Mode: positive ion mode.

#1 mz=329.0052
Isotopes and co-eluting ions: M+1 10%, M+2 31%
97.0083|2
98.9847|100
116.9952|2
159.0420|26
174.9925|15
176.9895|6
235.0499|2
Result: Best ion formula, uncertain: C9H19Cl3O4P+. What was isolated is the M+2 isotope of that ion. Observed at 13.2 min. Energy setting: 27.5.

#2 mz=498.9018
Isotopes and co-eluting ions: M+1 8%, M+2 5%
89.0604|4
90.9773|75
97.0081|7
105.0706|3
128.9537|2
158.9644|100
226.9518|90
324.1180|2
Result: Reads as salt cluster ion (C7H3O10F6Na6+). Confidence 0.96. Observed at 13.2 min. Energy setting: 27.5.

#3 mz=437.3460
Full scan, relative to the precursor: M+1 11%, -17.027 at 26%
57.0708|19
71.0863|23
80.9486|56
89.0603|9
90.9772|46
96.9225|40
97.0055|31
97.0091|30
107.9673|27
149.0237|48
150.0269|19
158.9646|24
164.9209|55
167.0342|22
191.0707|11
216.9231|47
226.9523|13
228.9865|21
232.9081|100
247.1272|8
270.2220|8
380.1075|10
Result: The ion is C26H46NO4+. What was isolated is the M+1 isotope of that ion. Observed at 13.2 min. Energy setting: 27.5.

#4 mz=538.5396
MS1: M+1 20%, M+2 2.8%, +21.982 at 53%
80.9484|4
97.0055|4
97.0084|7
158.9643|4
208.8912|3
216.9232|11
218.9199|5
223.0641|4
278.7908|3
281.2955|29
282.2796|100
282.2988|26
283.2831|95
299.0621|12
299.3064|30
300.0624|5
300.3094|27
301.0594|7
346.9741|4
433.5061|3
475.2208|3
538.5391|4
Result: The ion is C34H69N2O2+. What was isolated is the M+1 isotope of that ion. Observed at 13.2 min. Energy setting: 27.5.

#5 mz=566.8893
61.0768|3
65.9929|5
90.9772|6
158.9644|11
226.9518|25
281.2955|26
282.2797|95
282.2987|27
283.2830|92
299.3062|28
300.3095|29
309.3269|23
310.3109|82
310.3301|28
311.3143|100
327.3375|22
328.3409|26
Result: Reads as salt cluster ion (C8O8F12Na5+). This scan alone may not settle the call. Confidence 0.80. The spectrum may be mixed. Observed at 13.3 min. Energy setting: 27.5.

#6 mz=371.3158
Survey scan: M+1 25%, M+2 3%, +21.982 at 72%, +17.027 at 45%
57.0708|24 C4H9+ from *CCCC
71.0863|30 C5H11+
73.0475|5
82.9456|7
89.0602|6
91.0580|16
97.0059|10
98.9195|7
101.0603|36 C5H9O2+
107.9674|6
111.0445|38 C6H7O2+
129.0550|100 C6H9O3+
147.0655|95 C6H11O4+
171.1019|33 C9H15O3+
187.8420|4
189.1124|6 C9H17O4+ (C13H26 lost)
231.1596|6 C12H23O4+ (C10H20 lost)
250.0917|6
268.2636|10
285.0101|16
329.0857|7
329.2126|5
Result: [M+H]+ of C22H42O4, probably Di(2-ethylhexyl) adipate, CCCCC(CC)COC(=O)CCCCC(=O)OCC(CC)CCCC. Likely class: Fatty Acyls. Confidence 0.86. Observed at 13.3 min. Energy setting: 27.5.
Possible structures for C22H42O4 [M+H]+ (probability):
- Di(2-ethylhexyl) adipate, CCCCC(CC)COC(=O)CCCCC(=O)OCC(CC)CCCC, p=0.86
- not listed, p=0.14

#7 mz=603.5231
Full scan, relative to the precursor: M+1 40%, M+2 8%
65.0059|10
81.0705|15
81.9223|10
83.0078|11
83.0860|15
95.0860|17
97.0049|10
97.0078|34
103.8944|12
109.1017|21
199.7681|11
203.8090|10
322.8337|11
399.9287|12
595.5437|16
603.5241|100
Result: The ion is C36H72KN2O2+. Another ion of the same compound would help confirm this. Observed at 13.3 min. Energy setting: 27.5.

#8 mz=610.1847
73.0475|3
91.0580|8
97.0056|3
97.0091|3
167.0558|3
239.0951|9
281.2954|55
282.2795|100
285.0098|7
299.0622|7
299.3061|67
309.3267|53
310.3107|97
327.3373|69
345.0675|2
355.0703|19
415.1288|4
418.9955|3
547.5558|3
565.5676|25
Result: Reads as siloxane background ion. This scan alone may not settle the call. Confidence 0.93. The spectrum may be mixed. Observed at 13.3 min. Energy setting: 27.5.

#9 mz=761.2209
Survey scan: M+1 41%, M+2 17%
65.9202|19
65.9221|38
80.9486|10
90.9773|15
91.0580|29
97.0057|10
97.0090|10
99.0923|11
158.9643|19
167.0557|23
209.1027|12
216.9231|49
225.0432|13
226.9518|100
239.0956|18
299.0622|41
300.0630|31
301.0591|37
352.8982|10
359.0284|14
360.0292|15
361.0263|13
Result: Small ions: 99.0923 C5H11N2+. No formula scored well. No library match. Observed at 13.3 min. Energy setting: 27.5.

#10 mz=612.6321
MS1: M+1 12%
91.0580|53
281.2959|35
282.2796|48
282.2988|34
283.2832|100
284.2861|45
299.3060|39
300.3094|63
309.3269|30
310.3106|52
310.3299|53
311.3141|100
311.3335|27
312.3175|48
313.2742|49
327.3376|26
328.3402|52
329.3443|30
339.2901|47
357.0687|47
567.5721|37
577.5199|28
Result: No formula scored well. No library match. Observed at 13.3 min. Energy setting: 27.5.

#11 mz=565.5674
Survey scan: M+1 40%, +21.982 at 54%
281.2957|31 C18H37N2+
282.2797|100 C18H36NO+
299.3062|30 C18H39N2O+
309.3269|30 C20H41N2+
310.3110|99 C20H40NO+
327.3375|28 C20H43N2O+
565.5676|3 C36H73N2O2+ precursor
Result: Likely N-[2-(hexadecanoylamino)ethyl]octadecanamide, CCCCCCCCCCCCCCCCCC(=O)NCCNC(=O)CCCCCCCCCCCCCCC or a close isomer (C36H72N2O2, [M+H]+). Likely class: Fatty Acyls. Confidence 0.73. Observed at 13.3 min. Energy setting: 27.5.
Possible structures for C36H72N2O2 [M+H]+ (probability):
- N-[2-(hexadecanoylamino)ethyl]octadecanamide, CCCCCCCCCCCCCCCCCC(=O)NCCNC(=O)CCCCCCCCCCCCCCC, p=0.73
- not listed, p=0.27

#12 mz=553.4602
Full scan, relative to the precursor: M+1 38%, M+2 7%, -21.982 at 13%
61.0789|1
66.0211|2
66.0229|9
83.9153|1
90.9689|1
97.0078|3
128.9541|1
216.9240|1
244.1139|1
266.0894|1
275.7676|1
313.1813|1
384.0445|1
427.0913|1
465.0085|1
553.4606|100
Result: The ion is C35H62NaO3+. Another ion of the same compound would help confirm this. Observed at 13.3 min. Energy setting: 27.5.

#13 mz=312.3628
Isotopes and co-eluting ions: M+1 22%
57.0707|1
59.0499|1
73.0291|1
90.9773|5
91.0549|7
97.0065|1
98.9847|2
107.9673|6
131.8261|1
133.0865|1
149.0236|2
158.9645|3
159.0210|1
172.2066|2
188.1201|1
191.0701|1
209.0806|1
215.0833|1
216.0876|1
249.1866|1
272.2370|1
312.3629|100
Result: Small ions: 172.2066 C11H26N+, 91.0549 C7H7+. Often a marker: 91.0549 (benzyl or tropylium); isomers are possible. No formula scored well. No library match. Observed at 13.3 min. Energy setting: 27.5.

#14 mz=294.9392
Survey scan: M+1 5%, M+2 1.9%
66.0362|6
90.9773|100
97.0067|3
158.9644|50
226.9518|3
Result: Reads as inorganic or metal-containing ion. Confidence 0.80. Observed at 13.3 min. Energy setting: 27.5.

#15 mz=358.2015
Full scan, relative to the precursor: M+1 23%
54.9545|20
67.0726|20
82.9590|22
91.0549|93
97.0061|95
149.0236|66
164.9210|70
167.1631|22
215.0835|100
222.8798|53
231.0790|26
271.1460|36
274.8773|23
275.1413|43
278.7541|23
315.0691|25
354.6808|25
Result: Best ion formula, uncertain: C21H28NO4+. This scan alone may not settle the call. Much of the strong signal is not assigned to this ion. Observed at 13.3 min. Energy setting: 27.5.

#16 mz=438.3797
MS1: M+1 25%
71.0863|5 C5H11+
80.9486|23
89.0604|90
90.9774|18
97.0065|15
97.0093|6
98.9194|9
107.0709|9 C4H11O3+
107.9674|18
128.9540|7
133.0863|100
149.0234|5
149.1176|16 C7H17O3+
151.0967|5 C6H15O4+
158.9645|10
177.1121|19
184.1783|4
195.1236|9 C8H19O5+
216.9229|11
228.9303|5
239.1493|67 C10H23O6+ (C13H29N lost)
374.9758|4
Result: Ion C23H52NO6+, likely [M+NH4]+ of C23H48O6; structure open. Likely class: Organooxygen compounds. Confidence 0.89. Observed at 13.4 min. Energy setting: 27.5.
Possible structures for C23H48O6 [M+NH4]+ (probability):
- 2-[2-[2-[2-(2-tridecoxyethoxy)ethoxy]ethoxy]ethoxy]ethanol, CCCCCCCCCCCCCOCCOCCOCCOCCOCCO, p=0.30
- CCCCCCCCCCCC(C)OCCOCCOCCOCCOCCO (in silico), p=0.07
- not listed, p=0.63

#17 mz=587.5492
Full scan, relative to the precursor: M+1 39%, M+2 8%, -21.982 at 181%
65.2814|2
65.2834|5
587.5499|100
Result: The ion is C36H72N2NaO2+. Another ion of the same compound would help confirm this. Observed at 13.4 min. Energy setting: 27.5.

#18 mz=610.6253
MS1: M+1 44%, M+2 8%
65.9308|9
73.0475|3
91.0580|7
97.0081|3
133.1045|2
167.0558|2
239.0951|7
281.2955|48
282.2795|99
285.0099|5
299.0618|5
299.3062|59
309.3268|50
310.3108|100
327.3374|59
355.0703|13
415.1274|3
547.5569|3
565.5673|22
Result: Precursor loses C2H7N to 565.5673. Tentative formulas, best first: C38H80N3O2+ (score 0.72, explains 74%). Under C38H80N3O2+: main product ions: 565.5673 C36H73N2O2+, 327.3374 C20H43N2O+, 310.3108 C20H40NO+, 309.3268 C20H41N2+, 299.3062 C18H39N2O+, 282.2795 C18H36NO+, 281.2955 C18H37N2+. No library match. Observed at 13.4 min. Energy setting: 27.5.

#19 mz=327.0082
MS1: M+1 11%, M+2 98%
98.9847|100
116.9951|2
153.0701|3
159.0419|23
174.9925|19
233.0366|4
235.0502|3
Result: Best ion formula, uncertain: C9H19Cl3O4P+. Observed at 13.4 min. Energy setting: 27.5.

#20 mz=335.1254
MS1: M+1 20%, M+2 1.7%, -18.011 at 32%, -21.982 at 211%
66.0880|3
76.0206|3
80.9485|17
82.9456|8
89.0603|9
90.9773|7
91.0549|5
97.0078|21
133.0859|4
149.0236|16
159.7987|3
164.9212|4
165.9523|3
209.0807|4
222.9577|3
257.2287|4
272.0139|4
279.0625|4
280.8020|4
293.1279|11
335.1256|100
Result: The ion is C19H20NaO4+. Another ion of the same compound would help confirm this. Observed at 13.4 min. Energy setting: 27.5.

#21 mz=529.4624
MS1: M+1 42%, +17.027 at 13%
57.0708|18 C4H9+
71.0863|4 C5H11+
85.1019|4
97.0049|3
97.0083|8
147.0444|22 C9H7O2+
165.0550|100 C9H9O3+
203.1069|21 C13H15O2+
219.1746|2
221.1177|61 C13H17O3+
235.1696|4 C15H23O2+
259.1697|43 C17H23O2+
277.1797|2
Result: [M+H]+ of C35H60O3; a weak lead is CCCCCCCCCCCCCCCCCCOC(=O)C=Cc1cc(C(C)(C)C)c(O)c(C(C)(C)C)c1 or something close to it. Likely class: Fatty Acyls. Confidence 0.69. Observed at 13.4 min. Energy setting: 27.5.
Possible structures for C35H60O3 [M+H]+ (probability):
- CCCCCCCCCCCCCCCCCCOC(=O)C=Cc1cc(C(C)(C)C)c(O)c(C(C)(C)C)c1, p=0.69
- not listed, p=0.31

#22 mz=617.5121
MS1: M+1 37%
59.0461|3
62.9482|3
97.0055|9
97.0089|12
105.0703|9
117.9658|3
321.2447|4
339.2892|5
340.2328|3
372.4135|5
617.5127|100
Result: The ion is C37H70NaO5+. This scan alone may not settle the call. Observed at 13.4 min. Energy setting: 27.5.

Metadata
Mass spectrometer: Thermo Q Exactive Orbitrap
Run details: method: hexane phase; reversed phase C18; positive mode; run type: blank
Title: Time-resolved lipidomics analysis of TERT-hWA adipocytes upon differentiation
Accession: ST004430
